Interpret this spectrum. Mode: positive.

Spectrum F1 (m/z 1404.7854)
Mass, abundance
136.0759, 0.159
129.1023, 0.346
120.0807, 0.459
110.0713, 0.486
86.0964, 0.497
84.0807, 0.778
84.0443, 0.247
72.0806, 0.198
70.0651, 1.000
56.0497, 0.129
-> By mass alone: 136.0759 C8H10NO+, 129.1023 C6H13N2O+, 120.0807 C8H10N+, 110.0713 C5H8N3+, 86.0964 C5H12N+, 84.0807 C5H10N+, 84.0443 C4H6NO+, 72.0806 C4H10N+, 70.0651 C4H8N+, 56.0497 C3H6N+. Often a marker: 136.0759 (tyrosine immonium), 120.0807 (phenylalanine immonium), 110.0713 (histidine immonium); isomers are possible. Elutes at 356 s.

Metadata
Species: Mus musculus
Mass spectrometer: Q Exactive
Genotype: Baat knockout
Extract: 70% methanol
Material: blood serum
Study: BAAT knockout mouse metabolome
